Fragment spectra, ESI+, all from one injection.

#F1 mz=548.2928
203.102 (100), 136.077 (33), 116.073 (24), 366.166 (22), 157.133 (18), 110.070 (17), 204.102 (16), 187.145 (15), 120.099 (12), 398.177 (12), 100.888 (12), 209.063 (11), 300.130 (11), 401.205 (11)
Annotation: Small ions: 136.077 C8H10NO+, 110.070 C5H8N3+. Often a marker: 136.077 (tyrosine immonium), 110.070 (histidine immonium); isomers are possible. RT 2.9 min.

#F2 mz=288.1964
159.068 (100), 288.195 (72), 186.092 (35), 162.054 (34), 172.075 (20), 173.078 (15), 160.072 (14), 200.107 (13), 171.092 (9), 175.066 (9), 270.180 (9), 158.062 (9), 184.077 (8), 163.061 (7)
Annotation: Ion formula C18H26NO2+; adduct and structure open. A better scan would help confirm this. RT 5.8 min.
Assigned peaks: 288.195 C18H26NO2+ precursor | 200.107 C13H14NO+ | 186.092 C12H12NO+ | 172.075 C11H10NO+ | 162.054 C9H8NO2+ | 159.068 C10H9NO+•

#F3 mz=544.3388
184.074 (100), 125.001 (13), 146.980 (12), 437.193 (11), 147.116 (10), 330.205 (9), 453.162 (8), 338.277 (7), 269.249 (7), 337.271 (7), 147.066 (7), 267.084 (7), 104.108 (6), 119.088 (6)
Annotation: Tentatively the lipid LPC 20:4 (C28H50NO7P, [M+H]+). RT 6.0 min.
Assigned peaks: 337.271 C21H37O3+ | 330.205 C13H33NO6P+ | 269.249 C17H33O2+ | 184.074 C5H15NO4P+ | 147.116 C11H15+ | 147.066 C6H11O4+ | 104.108 C5H14NO+

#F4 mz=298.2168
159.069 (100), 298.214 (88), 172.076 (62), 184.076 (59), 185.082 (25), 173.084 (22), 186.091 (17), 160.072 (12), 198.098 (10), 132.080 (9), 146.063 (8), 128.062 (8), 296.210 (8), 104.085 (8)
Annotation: Formula candidates: C20H28NO+, score 0.93. Top candidate: [M+H]+ of C20H27NO. If C20H28NO+: fragment formulas: 186.091 C12H12NO+, 184.076 C12H10NO+, 172.076 C11H10NO+, 132.080 C9H10N+. RT 6.0 min.

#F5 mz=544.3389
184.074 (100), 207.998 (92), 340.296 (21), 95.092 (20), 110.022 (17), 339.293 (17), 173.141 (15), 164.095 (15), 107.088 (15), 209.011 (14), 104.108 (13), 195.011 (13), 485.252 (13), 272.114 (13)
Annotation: Ion formula probably C28H51NO7P+. RT 6.1 min.

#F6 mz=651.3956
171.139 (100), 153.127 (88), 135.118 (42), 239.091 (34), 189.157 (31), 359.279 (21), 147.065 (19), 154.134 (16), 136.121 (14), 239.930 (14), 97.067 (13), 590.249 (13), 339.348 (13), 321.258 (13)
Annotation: Ion C32H59O13+, likely [M+H]+ of C32H58O13; structure open. RT 6.1 min.

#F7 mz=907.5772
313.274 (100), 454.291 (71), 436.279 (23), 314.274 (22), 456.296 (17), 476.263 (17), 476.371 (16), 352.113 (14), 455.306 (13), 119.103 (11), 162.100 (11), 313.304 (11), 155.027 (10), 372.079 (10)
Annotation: Ion formula probably C42H89N2O14P2+. RT 6.1 min.
Assigned peaks: 476.371 C29H50NO4+ | 454.291 C21H45NO7P+ | 436.279 C21H43NO6P+ | 313.274 C19H37O3+

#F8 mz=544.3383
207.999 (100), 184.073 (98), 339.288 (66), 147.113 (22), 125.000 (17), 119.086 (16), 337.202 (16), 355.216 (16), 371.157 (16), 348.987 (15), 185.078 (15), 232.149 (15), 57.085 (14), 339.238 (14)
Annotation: Ion formula probably C28H51NO7P+. RT 6.1 min.

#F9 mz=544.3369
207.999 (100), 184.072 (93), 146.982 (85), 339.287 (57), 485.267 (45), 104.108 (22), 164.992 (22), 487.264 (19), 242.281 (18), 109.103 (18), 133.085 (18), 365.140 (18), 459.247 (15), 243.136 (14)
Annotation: Ion formula probably C26H52NNaO7P+. Class: Glycerophospholipids. RT 6.3 min.
Assigned peaks: 459.247 C21H41NaO7P+ | 164.992 C2H7NaO5P+ | 146.982 C2H5NaO4P+ | 104.108 C5H14NO+

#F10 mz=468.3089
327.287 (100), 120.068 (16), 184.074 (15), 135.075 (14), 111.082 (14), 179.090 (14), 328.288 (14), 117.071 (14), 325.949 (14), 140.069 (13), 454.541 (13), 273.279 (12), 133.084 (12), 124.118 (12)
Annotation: Ion formula probably C22H47NO7P+. RT 6.4 min.

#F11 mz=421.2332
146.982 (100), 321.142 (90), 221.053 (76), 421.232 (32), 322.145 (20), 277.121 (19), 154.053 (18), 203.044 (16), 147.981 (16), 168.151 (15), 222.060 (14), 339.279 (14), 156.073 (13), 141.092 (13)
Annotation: Tentatively Tri(butoxyethyl)phosphate, CCCCOCCOP(=O)(OCCOCCCC)OCCOCCCC (C18H39O7P, [M+Na]+). Class: Organic phosphoric acids and derivatives. RT 6.5 min.
Assigned peaks: 421.232 C18H39NaO7P+ precursor | 321.142 C12H27NaO6P+ | 221.053 C6H15NaO5P+ | 203.044 C6H13NaO4P+ | 146.982 C2H5NaO4P+
Ranked candidates for C18H39O7P [M+Na]+: Tri(butoxyethyl)phosphate, CCCCOCCOP(=O)(OCCOCCCC)OCCOCCCC 68% | tris[2-(2-methylpropoxy)ethyl] phosphate, CC(C)COCCOP(=O)(OCCOCC(C)C)OCCOCC(C)C 12% | other 20%

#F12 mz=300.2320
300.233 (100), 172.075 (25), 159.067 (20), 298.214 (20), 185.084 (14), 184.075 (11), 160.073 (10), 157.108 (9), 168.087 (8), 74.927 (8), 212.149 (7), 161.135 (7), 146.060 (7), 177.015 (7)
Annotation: Formula candidates: C20H30NO+, score 0.48. RT 6.5 min.

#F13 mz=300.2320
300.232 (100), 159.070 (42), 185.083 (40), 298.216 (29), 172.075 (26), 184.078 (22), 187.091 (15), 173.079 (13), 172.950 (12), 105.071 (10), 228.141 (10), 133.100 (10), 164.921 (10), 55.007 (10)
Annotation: Ion formula probably C20H30NO+. RT 6.6 min.

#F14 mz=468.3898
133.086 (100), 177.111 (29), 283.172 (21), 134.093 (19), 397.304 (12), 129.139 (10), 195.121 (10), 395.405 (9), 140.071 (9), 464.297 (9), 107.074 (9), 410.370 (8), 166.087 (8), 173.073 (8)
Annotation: Ion C24H54NO7+, likely [M+NH4]+ of C24H50O7; structure open. RT 6.8 min.
Assigned peaks: 166.087 C9H12NO2+
Ranked candidates for C24H50O7 [M+NH4]+: Hexaethylene glycol monododecyl ether, CCCCCCCCCCCCOCCOCCOCCOCCOCCOCCO 38% | CC(C)CC(C)CC(OCCOCCOCCOCCOCCOCCO)C(C)(C)C 6% | CC(C)CC(C)CC(CC(C)C)OCCOCCOCCOCCOCCOCCO 3% | other 53%

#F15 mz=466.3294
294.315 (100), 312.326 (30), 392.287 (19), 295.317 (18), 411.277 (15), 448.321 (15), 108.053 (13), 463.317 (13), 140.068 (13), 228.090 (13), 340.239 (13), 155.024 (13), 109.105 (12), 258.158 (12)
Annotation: Ion formula C23H49NO6P+; adduct and structure open. RT 7.0 min.

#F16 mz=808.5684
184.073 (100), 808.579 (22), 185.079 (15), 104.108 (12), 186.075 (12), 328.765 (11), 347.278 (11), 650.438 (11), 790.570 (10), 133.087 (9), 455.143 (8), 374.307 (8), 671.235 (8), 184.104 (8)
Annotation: Ion C42H83NO11P+, likely [M+H]+ of C42H82NO11P; structure open. Class: Glycerophospholipids. RT 7.4 min.
Assigned peaks: 650.438 C33H65NO9P+ | 374.307 C24H40NO2+ | 347.278 C19H39O5+ | 184.073 C5H15NO4P+ | 104.108 C5H14NO+
Ranked candidates: CCCCCCCCCCCCCCCC(=O)OCC(COP(=O)([O-])OCC[N+](C)(C)C)OC(=O)CCCCCCCC1OOC(CCCCCCCC)O1 as [M+H]+ 38% | CCCCCCCCCCCCCCCC(=O)OCC(COP(=O)(O)OCC[N+](C)(C)C)OC(=O)CCCCCCCC1OOOC1CCCCCCCC as [M]+ 8% | other 54%

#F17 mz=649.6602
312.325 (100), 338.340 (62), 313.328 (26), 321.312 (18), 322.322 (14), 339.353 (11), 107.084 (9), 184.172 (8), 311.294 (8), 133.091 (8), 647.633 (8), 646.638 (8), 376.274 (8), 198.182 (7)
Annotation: Ion formula probably C42H85N2O2+. RT 9.2 min.
Assigned peaks: 338.340 C22H44NO+ | 312.325 C20H42NO+ | 311.294 C20H39O2+

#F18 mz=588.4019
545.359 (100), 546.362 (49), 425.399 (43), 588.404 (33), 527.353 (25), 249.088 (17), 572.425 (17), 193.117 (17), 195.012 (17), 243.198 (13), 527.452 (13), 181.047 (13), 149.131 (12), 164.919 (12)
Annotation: Tentatively the lipid PE O-24:0 (C29H60NO7P, [M+Na]+). A better scan would help confirm this. RT 9.3 min.
Assigned peaks: 588.404 C29H60NNaO7P+ precursor | 545.359 C27H55NaO7P+ | 425.399 C27H53O3+ | 243.198 C17H25N+• | 149.131 C11H17+

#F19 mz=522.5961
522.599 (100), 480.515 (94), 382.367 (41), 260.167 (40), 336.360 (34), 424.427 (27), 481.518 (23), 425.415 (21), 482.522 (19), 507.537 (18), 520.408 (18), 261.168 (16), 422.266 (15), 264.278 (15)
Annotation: Ion formula probably C36H76N+. A better scan would help confirm this. Much of the strong signal is not assigned to this ion. RT 9.9 min.

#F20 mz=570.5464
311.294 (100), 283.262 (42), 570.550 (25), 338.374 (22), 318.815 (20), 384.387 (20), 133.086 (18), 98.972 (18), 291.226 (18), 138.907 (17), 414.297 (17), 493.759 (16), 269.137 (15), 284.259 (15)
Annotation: Small ions: 133.086 C6H13O3+. Often a marker: 133.086 (polyethylene glycol unit); isomers are possible. Formula candidates: C35H72NO4+, score 0.27. RT 10.0 min.

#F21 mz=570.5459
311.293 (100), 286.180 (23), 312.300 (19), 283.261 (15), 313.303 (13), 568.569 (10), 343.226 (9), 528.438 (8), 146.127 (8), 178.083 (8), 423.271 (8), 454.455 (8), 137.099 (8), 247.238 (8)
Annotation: Formula candidates: C35H72NO4+, score 0.61. Top candidate: [M+NH4]+ of C35H68O4. If C35H72NO4+: main product ions: 311.293 C20H39O2+, 283.261 C18H35O2+. RT 10.1 min.

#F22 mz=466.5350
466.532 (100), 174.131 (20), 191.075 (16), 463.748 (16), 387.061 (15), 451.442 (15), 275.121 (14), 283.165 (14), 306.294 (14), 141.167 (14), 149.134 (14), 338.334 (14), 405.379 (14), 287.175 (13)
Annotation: Ion formula probably C32H68N+. Much of the strong signal is not assigned to this ion. RT 10.8 min.

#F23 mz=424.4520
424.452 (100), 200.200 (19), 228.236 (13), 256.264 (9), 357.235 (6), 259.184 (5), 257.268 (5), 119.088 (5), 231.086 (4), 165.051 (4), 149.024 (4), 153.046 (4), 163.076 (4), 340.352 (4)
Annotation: Ion formula probably C28H58NO+. RT 11.0 min.

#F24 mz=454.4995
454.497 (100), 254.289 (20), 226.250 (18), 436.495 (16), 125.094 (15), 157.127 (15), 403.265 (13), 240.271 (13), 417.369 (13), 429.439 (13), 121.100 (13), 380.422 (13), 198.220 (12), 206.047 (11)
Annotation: Ion formula probably C30H64NO+. A better scan would help confirm this. Much of the strong signal is not assigned to this ion. RT 11.3 min.

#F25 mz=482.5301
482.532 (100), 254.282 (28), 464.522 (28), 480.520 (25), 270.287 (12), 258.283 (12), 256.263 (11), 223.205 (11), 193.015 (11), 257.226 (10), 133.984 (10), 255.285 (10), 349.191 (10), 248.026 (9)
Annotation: Ion formula probably C32H68NO+. A better scan would help confirm this. RT 11.4 min.

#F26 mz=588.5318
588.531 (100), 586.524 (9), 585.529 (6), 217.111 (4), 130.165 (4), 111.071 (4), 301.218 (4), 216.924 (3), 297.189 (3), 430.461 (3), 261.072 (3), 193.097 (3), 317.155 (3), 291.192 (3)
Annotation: Ion formula C36H71NNaO3+; adduct and structure open. Another ion of the same compound would help confirm this. RT 12.1 min.

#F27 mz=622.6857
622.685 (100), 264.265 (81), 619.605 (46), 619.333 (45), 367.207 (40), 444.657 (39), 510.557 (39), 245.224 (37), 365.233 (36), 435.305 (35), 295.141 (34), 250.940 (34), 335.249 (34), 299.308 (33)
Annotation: Ion formula probably C42H88NO+. A better scan would help confirm this. RT 12.4 min.

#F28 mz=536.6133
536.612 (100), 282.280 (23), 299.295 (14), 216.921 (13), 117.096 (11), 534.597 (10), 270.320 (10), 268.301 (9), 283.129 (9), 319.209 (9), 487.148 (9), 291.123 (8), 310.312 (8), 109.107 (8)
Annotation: Ion formula probably C37H78N+. RT 12.4 min.

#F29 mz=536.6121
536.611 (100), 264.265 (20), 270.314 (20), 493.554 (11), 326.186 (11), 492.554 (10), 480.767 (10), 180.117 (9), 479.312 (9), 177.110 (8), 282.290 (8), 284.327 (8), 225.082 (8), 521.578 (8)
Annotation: Ion formula probably C37H78N+. RT 12.4 min.

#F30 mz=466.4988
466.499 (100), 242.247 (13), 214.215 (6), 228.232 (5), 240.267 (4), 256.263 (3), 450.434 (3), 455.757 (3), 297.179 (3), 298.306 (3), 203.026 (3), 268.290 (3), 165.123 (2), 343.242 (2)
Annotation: Ion formula probably C31H64NO+. RT 12.6 min.

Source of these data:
Organism listed for the study: Pseudomonas aeruginosa group
Instrument: maXis
Study design: Sputum samples from people with cystic fibrosis, healthy controls and a control group were grown in artificial media mimicking the CF lung at different pH values. The design tests how medium pH affects the metabolome of the resulting cultures. Raw sputum samples are also included.
Material: sputum culture in artificial CF medium
Setting: pH 5.5
Health: cystic fibrosis
Title: WinCF pH Experiments
MassIVE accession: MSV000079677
